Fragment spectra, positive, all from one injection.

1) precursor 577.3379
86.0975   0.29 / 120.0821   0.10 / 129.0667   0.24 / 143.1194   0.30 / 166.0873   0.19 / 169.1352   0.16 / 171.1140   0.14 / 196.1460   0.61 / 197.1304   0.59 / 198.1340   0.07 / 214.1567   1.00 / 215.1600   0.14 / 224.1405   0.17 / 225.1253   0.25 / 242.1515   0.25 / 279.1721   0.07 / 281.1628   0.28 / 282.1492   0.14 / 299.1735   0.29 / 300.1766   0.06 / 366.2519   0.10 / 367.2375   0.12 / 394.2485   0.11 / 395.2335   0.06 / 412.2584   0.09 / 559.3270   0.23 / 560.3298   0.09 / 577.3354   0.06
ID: [M+H]+ of C28H44N6O7; a weak lead is CCC(C)C(NC(=O)C(N)CCC(N)=O)C(=O)NCC(=O)NC(CC(C)C)C(=O)NC(Cc1ccccc1)C(=O)O or something close to it. Likely class: Polypeptides. Elutes at 225 s.
Structure candidates for C28H44N6O7 [M+H]+, most likely first: CCC(C)C(NC(=O)C(N)CCC(N)=O)C(=O)NCC(=O)NC(CC(C)C)C(=O)NC(Cc1ccccc1)C(=O)O: 16% | CCC(C)C(NC(=O)CNC(=O)C(NC(=O)C(N)CCC(N)=O)C(C)CC)C(=O)NC(Cc1ccccc1)C(=O)O (in silico): 5% | not listed: 79%
Assigned peaks: 86.0975 C5H12N+ | 120.0821 C8H10N+ | 129.0667 C5H9N2O2+ | 143.1194 C7H15N2O+ | 166.0873 C9H12NO2+ | 169.1352 C9H17N2O+ | 171.1140 C8H15N2O2+ | 196.1460 C10H18N3O+ | 197.1304 C10H17N2O2+ | 214.1567 C10H20N3O2+ | 224.1405 C11H18N3O2+ | 225.1253 C11H17N2O3+ | 242.1515 C11H20N3O3+ | 279.1721 C15H23N2O3+ | 281.1628 C13H21N4O3+ | 282.1492 C18H20NO2+ | 299.1735 C13H23N4O4+ | 559.3270 C28H43N6O6+ loss of H2O | 577.3354 C28H45N6O7+ (precursor)

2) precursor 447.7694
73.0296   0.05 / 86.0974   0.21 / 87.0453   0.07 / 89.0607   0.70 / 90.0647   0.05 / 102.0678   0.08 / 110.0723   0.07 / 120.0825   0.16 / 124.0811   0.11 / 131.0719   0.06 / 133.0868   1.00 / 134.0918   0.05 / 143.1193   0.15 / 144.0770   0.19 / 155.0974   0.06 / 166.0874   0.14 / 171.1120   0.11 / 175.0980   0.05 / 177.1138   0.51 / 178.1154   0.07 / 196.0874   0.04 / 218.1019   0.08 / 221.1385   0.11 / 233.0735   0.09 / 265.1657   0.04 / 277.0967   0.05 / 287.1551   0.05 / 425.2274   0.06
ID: By mass alone: 143.1193 C7H15N2O+, 120.0825 C8H10N+, 89.0607 C4H9O2+, 87.0453 C4H7O2+, 86.0974 C5H12N+. No confident formula. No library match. Elutes at 227 s.

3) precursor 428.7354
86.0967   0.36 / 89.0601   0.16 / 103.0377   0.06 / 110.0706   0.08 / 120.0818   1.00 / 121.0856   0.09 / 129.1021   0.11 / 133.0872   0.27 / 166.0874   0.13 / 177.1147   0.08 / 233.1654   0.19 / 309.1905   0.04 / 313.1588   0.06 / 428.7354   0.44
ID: By mass alone: 120.0818 C8H10N+, 89.0601 C4H9O2+, 86.0967 C5H12N+. No confident formula. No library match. Elutes at 224 s.

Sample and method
Sample origin: Homo sapiens
Acquired on: maXis
Preparation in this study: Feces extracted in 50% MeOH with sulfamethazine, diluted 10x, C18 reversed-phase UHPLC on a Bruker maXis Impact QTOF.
Method: C18 RP-UHPLC, Bruker maXis Impact
Extract: 50% methanol
Material: feces
Clinical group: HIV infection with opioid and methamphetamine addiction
Treatment: with buffer
Data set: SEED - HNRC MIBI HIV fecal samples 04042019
Tags: CMI, SEED, HIV, fecal, Human
MassIVE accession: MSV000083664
